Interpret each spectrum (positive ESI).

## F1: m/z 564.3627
89.060 = 1.000 C4H9O2+ from *CCOCCO; 133.084 = 0.176; 437.240 = 0.135; 175.099 = 0.127 C11H13NO+•; 70.067 = 0.091; 523.231 = 0.087; 155.072 = 0.064; 393.192 = 0.052; 90.063 = 0.044; 177.115 = 0.037
Call: Likely dodecaethylene glycol, OCCOCCOCCOCCOCCOCCOCCOCCOCCOCCOCCOCCO (C24H50O13, [M+NH4]+). (p = 0.84). Elutes at 48 s.
Possible structures for C24H50O13 [M+NH4]+ (probability): dodecaethylene glycol, OCCOCCOCCOCCOCCOCCOCCOCCOCCOCCOCCOCCO 0.84; none of these 0.16

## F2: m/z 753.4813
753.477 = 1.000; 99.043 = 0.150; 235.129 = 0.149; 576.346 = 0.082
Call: Ion formula probably C36H74KO13+. This ion alone may not settle the call. Elutes at 170 s.

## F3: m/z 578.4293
305.246 = 1.000; 119.085 = 0.583 C9H11+; 201.159 = 0.386; 307.262 = 0.332; 331.254 = 0.328; 523.252 = 0.248; 420.232 = 0.214; 415.153 = 0.191; 73.029 = 0.188 C3H5O2+; 107.082 = 0.186
Call: Ion formula probably C28H61NNaO9+. This ion alone may not settle the call. (p = 0.82). Elutes at 181 s.

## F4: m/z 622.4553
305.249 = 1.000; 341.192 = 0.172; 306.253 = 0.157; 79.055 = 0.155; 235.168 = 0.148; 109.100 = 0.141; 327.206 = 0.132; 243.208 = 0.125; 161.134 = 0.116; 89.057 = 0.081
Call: Ion formula probably C30H65NNaO10+. This ion alone may not settle the call. Elutes at 181 s.

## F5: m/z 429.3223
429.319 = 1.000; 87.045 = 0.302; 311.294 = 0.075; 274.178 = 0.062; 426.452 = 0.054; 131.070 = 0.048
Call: Ion formula probably C22H46NaO6+. This ion alone may not settle the call. Elutes at 184 s.

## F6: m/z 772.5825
115.076 = 1.000 C6H11O2+; 99.081 = 0.800 C6H11O+; 157.123 = 0.586; 133.086 = 0.263 C6H13O3+; 101.095 = 0.231; 251.181 = 0.191; 259.150 = 0.122; 105.070 = 0.117 C8H9+; 81.071 = 0.096 C6H9+; 319.200 = 0.077
Call: Ion formula probably C39H82NO13+. (p = 0.53). Elutes at 192 s.
Possible structures for C39H78O13 [M+NH4]+ (probability): C=CCOCC(C)OCC(C)OCC(C)OCC(C)OCC(C)OCC(C)OCC(C)OCC(C)OCC(C)OCC(C)OCC(C)OCC(C)O (in silico) 0.09; C=CCOC(C)COC(C)COC(C)COC(C)COC(C)COC(C)COC(C)COC(C)COC(C)COC(C)COC(C)COC(C)CO (in silico) 0.04; none of these 0.87

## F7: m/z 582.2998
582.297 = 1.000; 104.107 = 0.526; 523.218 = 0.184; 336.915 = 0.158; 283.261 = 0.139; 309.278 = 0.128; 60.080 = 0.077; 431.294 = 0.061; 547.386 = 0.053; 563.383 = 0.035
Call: Low-mass fragments fit 104.107 C5H14NO+, 60.080 C3H10N+. Possible markers: 104.107 (choline). Elutes at 200 s.

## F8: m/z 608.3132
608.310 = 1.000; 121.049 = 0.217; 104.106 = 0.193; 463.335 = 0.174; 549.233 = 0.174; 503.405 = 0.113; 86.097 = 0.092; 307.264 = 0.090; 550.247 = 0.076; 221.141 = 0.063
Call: Neutral losses: C3H9N to 549.233. Low-mass fragments fit 104.106 C5H14NO+, 86.097 C5H12N+. Possible markers: 104.106 (choline), 86.097 (leucine or isoleucine immonium). Elutes at 203 s.

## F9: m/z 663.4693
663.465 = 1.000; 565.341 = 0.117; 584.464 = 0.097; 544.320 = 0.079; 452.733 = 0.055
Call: Ion formula probably C33H68NaO11+. This ion alone may not settle the call. Elutes at 206 s.

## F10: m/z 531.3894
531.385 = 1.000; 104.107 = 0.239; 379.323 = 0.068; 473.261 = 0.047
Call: Ion formula probably C27H56NaO8+. This ion alone may not settle the call. Elutes at 207 s.

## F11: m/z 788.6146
173.153 = 1.000 C10H21O2+; 788.611 = 0.784 precursor; 115.111 = 0.722 C7H15O+; 117.090 = 0.490; 175.132 = 0.408 C9H19O3+; 545.300 = 0.264; 709.449 = 0.241; 73.025 = 0.176; 99.079 = 0.151 C6H11O+; 228.045 = 0.125
Call: Ion C40H86NO13+, likely [M+NH4]+ of C40H82O13; structure open. (p = 0.82). Elutes at 207 s.
Possible structures for C40H82O13 [M+NH4]+ (probability): CCCCOCC(C)OCC(C)OCC(C)OCC(C)OCC(C)OCC(C)OCC(C)OCC(C)OCC(C)OCC(C)OCC(C)OCC(C)O 0.49; CCCCOC(C)COC(C)COC(C)COC(C)COC(C)COC(C)COC(C)COC(C)COC(C)COC(C)COC(C)COC(C)CO 0.15; none of these 0.36

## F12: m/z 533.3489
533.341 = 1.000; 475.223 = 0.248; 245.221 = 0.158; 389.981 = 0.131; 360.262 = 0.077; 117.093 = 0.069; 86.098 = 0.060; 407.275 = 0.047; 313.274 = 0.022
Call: Ion formula probably C26H54KO8+. This ion alone may not settle the call. Elutes at 210 s.

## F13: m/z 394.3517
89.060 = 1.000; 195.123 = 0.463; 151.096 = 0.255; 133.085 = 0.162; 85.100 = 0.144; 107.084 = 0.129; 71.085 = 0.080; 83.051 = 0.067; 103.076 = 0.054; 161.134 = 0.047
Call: Low-mass fragments fit 89.060 C4H9O2+, 85.100 C6H13+, 71.085 C5H11+. Possible markers: 89.060 (polyethylene glycol unit). Elutes at 214 s.

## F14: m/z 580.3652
580.362 = 1.000 precursor; 184.074 = 0.630 C5H15NO4P+; 265.163 = 0.112 C12H25O6+; 104.108 = 0.080 C5H14NO+; 481.298 = 0.062; 520.325 = 0.051; 209.129 = 0.033 C9H22O3P+; 498.119 = 0.019
Call: Ion formula probably C28H55NO9P+. (p = 0.80). Elutes at 216 s.

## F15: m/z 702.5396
89.059 = 1.000 C4H9O2+; 133.084 = 0.751; 702.530 = 0.409 precursor; 69.070 = 0.278 C5H9+; 73.067 = 0.136; 104.106 = 0.135; 502.318 = 0.131; 505.228 = 0.119; 355.068 = 0.112; 643.331 = 0.070
Call: Ion formula probably C35H76NO12+. (p = 0.69). Elutes at 230 s.
Possible structures for C35H72O12 [M+NH4]+ (probability): CCCCCCCCCCCCCOCCOCCOCCOCCOCCOCCOCCOCCOCCOCCOCCO 0.46; none of these 0.54

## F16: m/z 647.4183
647.413 = 1.000 precursor; 546.349 = 0.055; 309.189 = 0.053 C14H29O7+; 373.208 = 0.044 C15H33O10+
Call: Tentatively CCCCCCCCCCCCCCCC(=O)OCCOCCOCCOCCOCCOCCOCCOCCO or a related isomer (C32H64O10, [M+K]+). This ion alone may not settle the call. (p = 0.57). Elutes at 247 s.

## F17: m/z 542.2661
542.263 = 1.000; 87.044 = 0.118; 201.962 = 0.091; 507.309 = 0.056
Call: Ion formula probably C23H47KNNaO7P+. This ion alone may not settle the call. Elutes at 253 s.

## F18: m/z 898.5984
898.593 = 1.000 precursor; 184.072 = 0.208 C9H12O4+•; 678.359 = 0.057; 865.859 = 0.038
Call: Ion formula probably C52H85NO9P+. This scan alone may not settle the call. (p = 0.78). Elutes at 273 s.

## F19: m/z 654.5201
311.294 = 1.000 C20H39O2+; 104.993 = 0.182; 356.073 = 0.151; 301.209 = 0.144; 312.294 = 0.104; 98.059 = 0.091; 537.357 = 0.067; 89.060 = 0.052; 383.252 = 0.051; 654.513 = 0.048 precursor
Call: Tentatively CCCCCCCCCCCCCCCCCC(=O)OCCOCCOCCOCCOCCOCCOCCOCCO or a related isomer (C34H68O10, [M+NH4]+). (p = 0.70). Elutes at 281 s.
Possible structures for C34H68O10 [M+NH4]+ (probability): CCCCCCCCCCCCCCCCCC(=O)OCCOCCOCCOCCOCCOCCOCCOCCO 0.70; none of these 0.30

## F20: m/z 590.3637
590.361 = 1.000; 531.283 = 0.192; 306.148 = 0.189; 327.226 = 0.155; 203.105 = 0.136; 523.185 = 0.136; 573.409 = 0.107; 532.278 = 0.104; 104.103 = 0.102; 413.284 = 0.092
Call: Ion formula probably C28H58NNaO6PS+. This scan alone may not settle the call. Elutes at 284 s.

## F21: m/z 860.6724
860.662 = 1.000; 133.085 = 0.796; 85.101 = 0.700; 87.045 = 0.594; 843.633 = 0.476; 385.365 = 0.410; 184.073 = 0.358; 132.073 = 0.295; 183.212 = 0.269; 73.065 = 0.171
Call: Low-mass fragments fit 85.101 C6H13+. Elutes at 291 s.

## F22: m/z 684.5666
684.562 = 1.000 precursor; 177.113 = 0.368; 667.535 = 0.213 C36H75O10+ loss of NH3; 353.212 = 0.212; 89.057 = 0.155; 205.142 = 0.111 C10H21O4+; 293.102 = 0.096; 400.234 = 0.085
Call: Ion formula probably C36H78NO10+. (p = 0.63). Elutes at 301 s.
Possible structures for C36H74O10 [M+NH4]+ (probability): CCCCCCCCCCCCCCCCCCOCCOCCOCCOCCOCCOCCOCCOCCOCCO 0.21; none of these 0.79

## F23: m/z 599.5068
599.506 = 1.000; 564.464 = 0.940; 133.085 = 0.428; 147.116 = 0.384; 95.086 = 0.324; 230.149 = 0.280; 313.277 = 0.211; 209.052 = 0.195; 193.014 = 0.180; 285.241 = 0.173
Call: Ion formula probably C39H67O4+. This scan alone may not settle the call. Elutes at 335 s.

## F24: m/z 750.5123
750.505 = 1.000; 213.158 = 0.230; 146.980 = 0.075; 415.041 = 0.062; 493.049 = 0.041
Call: Ion formula probably C40H74NNaO8P+. This ion alone may not settle the call. Elutes at 341 s.

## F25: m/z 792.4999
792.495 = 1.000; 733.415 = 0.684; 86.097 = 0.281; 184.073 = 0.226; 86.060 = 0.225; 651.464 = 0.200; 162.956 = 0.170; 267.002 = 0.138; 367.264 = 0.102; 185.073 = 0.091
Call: Low-mass fragments fit 86.097 C5H12N+, 86.060 C4H8NO+. Elutes at 344 s.

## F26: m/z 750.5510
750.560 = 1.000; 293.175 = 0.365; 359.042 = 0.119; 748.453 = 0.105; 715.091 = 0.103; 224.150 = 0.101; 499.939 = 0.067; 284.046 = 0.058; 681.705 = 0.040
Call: Candidate ion formulas, none certain: C43H77NO7P+ (58% of fragment height). Elutes at 352 s.

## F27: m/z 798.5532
184.072 = 1.000; 739.468 = 0.574 C42H69NaO7P+ loss of C3H9N; 90.063 = 0.428; 794.513 = 0.272; 146.980 = 0.176
Call: Ion formula probably C45H78NNaO7P+. This ion alone may not settle the call. (p = 0.54). Elutes at 358 s.

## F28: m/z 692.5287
184.073 = 1.000 C5H15NO4P+; 309.280 = 0.209 C20H37O2+; 71.074 = 0.125; 692.523 = 0.103 precursor
Call: Likely the lipid PC 29:0 (C37H74NO8P, [M+H]+). (p = 0.85). Elutes at 359 s.

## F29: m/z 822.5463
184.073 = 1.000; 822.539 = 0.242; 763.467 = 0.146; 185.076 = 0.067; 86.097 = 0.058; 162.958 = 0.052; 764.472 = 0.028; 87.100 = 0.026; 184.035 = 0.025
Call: Neutral losses: C3H9N to 763.467. Low-mass fragments fit 86.097 C5H12N+. Elutes at 382 s.

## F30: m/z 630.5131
285.241 = 1.000 C17H33O3+; 596.473 = 0.215; 189.127 = 0.200 C13H17O+; 161.130 = 0.163; 311.258 = 0.152 C19H35O3+; 71.085 = 0.149 C5H11+; 68.057 = 0.121; 504.115 = 0.118; 279.204 = 0.098; 293.227 = 0.069 C22H29+
Call: Ion formula probably C39H68NO5+. Elutes at 384 s.

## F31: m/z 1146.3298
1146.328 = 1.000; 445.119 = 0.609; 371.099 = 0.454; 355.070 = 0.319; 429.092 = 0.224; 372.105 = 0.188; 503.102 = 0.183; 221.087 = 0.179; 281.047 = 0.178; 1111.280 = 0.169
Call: Likely siloxane background ion. (p = 0.95). Elutes at 392 s.

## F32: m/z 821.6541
821.650 = 1.000 precursor; 680.566 = 0.319; 184.074 = 0.306; 762.573 = 0.274 C43H82NNaO6P+ loss of C3H9N; 638.585 = 0.155; 147.114 = 0.131; 680.493 = 0.129; 681.578 = 0.112; 86.097 = 0.097 C5H12N+; 278.830 = 0.093
Call: Ion formula probably C46H91N2NaO6P+. (p = 0.59). Elutes at 410 s.

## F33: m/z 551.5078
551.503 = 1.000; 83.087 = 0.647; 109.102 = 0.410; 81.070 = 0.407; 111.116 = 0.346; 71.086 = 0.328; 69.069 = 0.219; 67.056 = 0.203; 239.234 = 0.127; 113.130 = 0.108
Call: Ion formula probably C35H67O4+. The call may need more than this one scan. Elutes at 418 s.

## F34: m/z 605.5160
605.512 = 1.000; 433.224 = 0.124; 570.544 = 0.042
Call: Ion formula C36H70NaO5+; adduct and structure open. This ion alone may not settle the call. Elutes at 423 s.

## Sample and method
Mass spectrometer: 6560 Q-TOF LC/MS
Study design: Untargeted LC-HRMS lipidomics platform applied to zebrafish liver tissue.
Preparation in this study: Lipid extraction of zebrafish liver; LC-MS/MS on an Agilent 6560 ion mobility Q-TOF, MS2 acquisition of pooled QC samples.
Run type: pooled QC
Project: Lipidomics of zebrafish liver tissues
Tags: lipidomics
MassIVE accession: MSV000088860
